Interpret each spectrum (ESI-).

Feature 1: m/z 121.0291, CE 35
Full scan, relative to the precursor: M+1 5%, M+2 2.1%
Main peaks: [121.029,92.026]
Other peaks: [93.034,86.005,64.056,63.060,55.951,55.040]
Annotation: Ion C7H5O2-, likely [M-H]- of C7H6O2; structure open. This scan alone may not settle the call. It comes off at 5.6 min.
Structure candidates for C7H6O2 [M-H]-, most likely first: 4-hydroxybenzaldehyde, O=Cc1ccc(O)cc1, p=0.34 | 2-Hydroxybenzaldehyde, O=Cc1ccccc1O, p=0.16 | 3-Hydroxybenzaldehyde, O=Cc1cccc(O)c1, p=0.11 | something else, p=0.39
Peaks: 121.029 C7H5O2- precursor | 93.034 C6H5O- | 92.026 C6H4O-•

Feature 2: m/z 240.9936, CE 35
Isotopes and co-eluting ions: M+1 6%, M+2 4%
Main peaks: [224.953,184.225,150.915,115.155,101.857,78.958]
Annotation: Reads as inorganic or metal-containing ion. It comes off at 5.7 min.

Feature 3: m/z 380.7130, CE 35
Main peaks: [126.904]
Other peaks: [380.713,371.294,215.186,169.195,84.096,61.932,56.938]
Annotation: Reads as inorganic or metal-containing ion. It comes off at 5.8 min.

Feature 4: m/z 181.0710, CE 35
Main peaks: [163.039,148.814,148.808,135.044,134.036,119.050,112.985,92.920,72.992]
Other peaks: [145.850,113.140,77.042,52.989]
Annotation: Ion formula probably C6H13O6-. Much of the strong signal is not assigned to this ion. The spectrum may be mixed. It comes off at 5.8 min.

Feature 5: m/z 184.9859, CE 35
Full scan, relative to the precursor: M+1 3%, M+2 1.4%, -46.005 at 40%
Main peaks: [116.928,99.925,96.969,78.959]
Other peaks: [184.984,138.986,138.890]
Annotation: Ion formula C3H6O7P-; adduct and structure open. Much of the strong signal is not assigned to this ion. It comes off at 6.2 min.

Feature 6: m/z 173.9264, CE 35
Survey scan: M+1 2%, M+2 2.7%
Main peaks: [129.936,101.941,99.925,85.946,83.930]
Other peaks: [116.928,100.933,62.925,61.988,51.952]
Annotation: Reads as inorganic or metal-containing ion. It comes off at 6.8 min.

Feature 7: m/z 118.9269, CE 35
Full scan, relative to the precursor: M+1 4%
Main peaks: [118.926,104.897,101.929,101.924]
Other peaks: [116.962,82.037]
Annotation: Reads as inorganic or metal-containing ion. It comes off at 7.0 min.

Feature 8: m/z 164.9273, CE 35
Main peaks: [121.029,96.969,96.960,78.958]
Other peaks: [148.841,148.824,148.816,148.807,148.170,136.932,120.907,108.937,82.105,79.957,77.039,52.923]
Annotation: Reads as inorganic or metal-containing ion. The spectrum may be mixed. It comes off at 7.5 min.

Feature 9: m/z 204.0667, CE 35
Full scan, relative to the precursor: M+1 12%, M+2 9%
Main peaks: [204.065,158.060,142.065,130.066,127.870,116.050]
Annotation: Ion formula C11H10NO3-; adduct and structure open. Class: Indoles and derivatives. This scan alone may not settle the call. It comes off at 7.9 min.
Peaks: 204.065 C11H10NO3- precursor | 158.060 C10H8NO- | 142.065 C10H8N- | 130.066 C9H8N- | 116.050 C8H6N-

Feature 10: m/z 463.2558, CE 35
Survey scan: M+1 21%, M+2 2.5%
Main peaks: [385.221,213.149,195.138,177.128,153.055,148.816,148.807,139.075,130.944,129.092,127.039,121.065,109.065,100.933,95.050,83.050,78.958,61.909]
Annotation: Ion formula probably C22H39O10-. It comes off at 8.7 min.
Peaks: 385.221 C20H33O7- | 213.149 C12H21O3- | 195.138 C12H19O2- | 177.128 C12H17O- | 153.055 C8H9O3- | 139.075 C8H11O2- | 129.092 C7H13O2- | 127.039 C6H7O3- | 121.065 C8H9O- | 109.065 C7H9O- | 95.050 C6H7O- | 83.050 C5H7O-

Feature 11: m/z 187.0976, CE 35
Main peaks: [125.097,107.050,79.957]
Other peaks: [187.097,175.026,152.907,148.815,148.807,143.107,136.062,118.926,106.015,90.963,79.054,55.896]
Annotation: Ion formula C9H15O4-; adduct and structure open. This scan alone may not settle the call. The spectrum may be mixed. It comes off at 9.0 min.
Peaks: 187.097 C9H15O4- precursor | 143.107 C8H15O2- | 125.097 C8H13O- | 107.050 C7H7O- | 79.054 C6H7-

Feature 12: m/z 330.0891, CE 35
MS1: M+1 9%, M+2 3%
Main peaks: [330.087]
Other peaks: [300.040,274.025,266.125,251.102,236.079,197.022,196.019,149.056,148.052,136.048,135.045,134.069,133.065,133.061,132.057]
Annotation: Ion formula C18H17O4S-; adduct and structure open. What was isolated is the M+1 isotope of that ion. It comes off at 9.2 min.

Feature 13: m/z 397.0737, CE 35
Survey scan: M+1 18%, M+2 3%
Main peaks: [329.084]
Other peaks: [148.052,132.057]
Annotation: Likely 4,4'-Sulfonylbis[2-(prop-2-en-1-yl)phenol], C=CCc1cc(S(=O)(=O)c2ccc(O)c(CC=C)c2)ccc1O (C18H18O4S, [M-H+HCOONa]-). This ion alone may not settle the call. It comes off at 9.2 min.
Peaks: 329.084 C18H17O4S-

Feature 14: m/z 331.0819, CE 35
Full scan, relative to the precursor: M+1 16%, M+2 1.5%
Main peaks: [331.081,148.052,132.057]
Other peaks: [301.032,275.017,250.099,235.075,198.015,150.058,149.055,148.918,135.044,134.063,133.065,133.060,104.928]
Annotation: Ion formula probably C18H17O4S-. What was isolated is the M+2 isotope of that ion. It comes off at 9.3 min.

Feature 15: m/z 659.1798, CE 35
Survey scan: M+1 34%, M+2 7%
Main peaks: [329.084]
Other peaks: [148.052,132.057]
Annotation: Likely 4,4'-Sulfonylbis[2-(prop-2-en-1-yl)phenol], C=CCc1cc(S(=O)(=O)c2ccc(O)c(CC=C)c2)ccc1O (C18H18O4S, [2M-H]-). This ion alone may not settle the call. It comes off at 9.3 min.
Peaks: 329.084 C18H17O4S-

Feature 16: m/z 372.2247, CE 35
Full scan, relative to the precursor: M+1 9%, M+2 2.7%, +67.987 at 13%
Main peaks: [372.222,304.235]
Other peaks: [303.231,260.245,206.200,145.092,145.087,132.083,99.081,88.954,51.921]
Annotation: No confident match or formula. It comes off at 10.0 min.

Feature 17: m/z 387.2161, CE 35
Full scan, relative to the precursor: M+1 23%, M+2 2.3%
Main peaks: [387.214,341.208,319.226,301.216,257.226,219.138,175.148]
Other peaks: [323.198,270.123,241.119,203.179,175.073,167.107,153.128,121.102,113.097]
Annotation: Ion formula probably C21H32NaO5-. This ion alone may not settle the call. It comes off at 10.5 min.
Peaks: 387.214 C21H32NaO5- precursor | 341.208 C20H30NaO3- | 319.226 C20H31O3- | 301.216 C20H29O2- | 257.226 C19H29- | 219.138 C14H19O2- | 203.179 C15H23- | 175.148 C13H19- | 153.128 C10H17O- | 113.097 C7H13O-

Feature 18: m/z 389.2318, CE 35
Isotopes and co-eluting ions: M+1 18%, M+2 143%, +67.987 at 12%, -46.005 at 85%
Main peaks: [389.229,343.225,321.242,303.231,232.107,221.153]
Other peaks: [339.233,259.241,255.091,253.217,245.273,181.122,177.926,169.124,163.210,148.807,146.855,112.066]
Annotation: Ion formula probably C21H34NaO5-. This ion alone may not settle the call. It comes off at 10.7 min.
Peaks: 389.229 C21H34NaO5- precursor | 343.225 C20H32NaO3- | 321.242 C20H33O3- | 303.231 C20H31O2- | 259.241 C19H31- | 253.217 C16H29O2- | 232.107 C12H17NaO3-• | 221.153 C14H21O2- | 181.122 C11H17O2-

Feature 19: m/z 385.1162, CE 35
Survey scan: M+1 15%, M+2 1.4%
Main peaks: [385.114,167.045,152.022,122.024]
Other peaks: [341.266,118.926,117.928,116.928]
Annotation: Ion formula probably C18H17N4O6-. It comes off at 10.9 min.
Structure candidates for C18H18N4O6 [M-H]-, most likely first: COc1ccc([N+](=O)[O-])cc1NC(=O)NCN1C(=O)C2C3C=CC(C3)C2C1=O, p=0.11 | something else, p=0.89
Peaks: 385.114 C18H17N4O6- precursor | 167.045 C7H7N2O3- | 152.022 C6H4N2O3-• | 122.024 C6H4NO2-

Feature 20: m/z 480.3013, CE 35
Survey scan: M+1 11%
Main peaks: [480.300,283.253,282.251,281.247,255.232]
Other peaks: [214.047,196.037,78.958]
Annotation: Ion formula C23H45NO7P-; adduct and structure open. What was isolated is the M+2 isotope of that ion. It comes off at 11.1 min.

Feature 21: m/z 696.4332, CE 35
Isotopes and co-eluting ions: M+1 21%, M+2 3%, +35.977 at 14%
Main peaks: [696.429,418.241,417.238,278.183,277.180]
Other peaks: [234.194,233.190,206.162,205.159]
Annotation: Likely Antioxidant 697, CC(C)(C)c1cc(CCC(=O)OCCNC(=O)C(=O)NCCOC(=O)CCc2cc(C(C)(C)C)c(O)c(C(C)(C)C)c2)cc(C(C)(C)C)c1O (C40H60N2O8, [M-H]-). What was isolated is the M+1 isotope of that ion. It comes off at 11.2 min.

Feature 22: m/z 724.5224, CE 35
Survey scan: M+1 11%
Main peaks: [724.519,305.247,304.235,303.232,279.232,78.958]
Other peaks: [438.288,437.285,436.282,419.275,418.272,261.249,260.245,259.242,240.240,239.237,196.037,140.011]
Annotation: Ion formula probably C41H73NO7P-. What was isolated is the M+2 isotope of that ion. It comes off at 11.2 min.

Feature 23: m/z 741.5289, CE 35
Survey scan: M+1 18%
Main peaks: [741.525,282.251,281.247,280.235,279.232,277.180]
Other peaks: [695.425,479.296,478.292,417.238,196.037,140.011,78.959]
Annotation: [M-H]- of PE 36:3, C41H76NO8P. What was isolated is the M+1 isotope of that ion. It comes off at 11.3 min.

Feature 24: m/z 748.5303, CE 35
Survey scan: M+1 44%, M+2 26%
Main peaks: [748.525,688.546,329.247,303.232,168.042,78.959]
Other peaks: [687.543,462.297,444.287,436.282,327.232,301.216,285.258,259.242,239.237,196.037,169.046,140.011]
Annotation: Ion formula C43H75NO7P-; adduct and structure open. It comes off at 11.6 min.
Peaks: 748.525 C43H75NO7P- precursor | 462.297 C23H45NO6P- | 436.282 C21H43NO6P- | 329.247 C22H33O2- | 303.232 C20H31O2- | 259.242 C19H31- | 196.037 C5H11NO5P- | 168.042 C4H11NO4P- | 140.011 C2H7NO4P- | 78.959 O3P-

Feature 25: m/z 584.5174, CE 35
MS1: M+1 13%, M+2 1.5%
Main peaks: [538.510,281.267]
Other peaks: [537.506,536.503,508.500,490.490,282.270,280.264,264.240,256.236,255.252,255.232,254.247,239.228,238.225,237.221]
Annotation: Ion formula probably C35H68NO5-. What was isolated is the M+2 isotope of that ion. It comes off at 11.7 min.

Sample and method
Source: Homo sapiens
MS platform: Thermo Fusion Tribrid Orbitrap
Study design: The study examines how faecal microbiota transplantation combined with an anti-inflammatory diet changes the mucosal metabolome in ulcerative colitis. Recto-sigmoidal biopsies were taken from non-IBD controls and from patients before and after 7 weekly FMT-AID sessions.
Clinical group: ulcerative colitis
Material: colon biopsy
Treatment: after FMT-AID
Sample: factor: Post-FMT; sample source: Biopsy
Title: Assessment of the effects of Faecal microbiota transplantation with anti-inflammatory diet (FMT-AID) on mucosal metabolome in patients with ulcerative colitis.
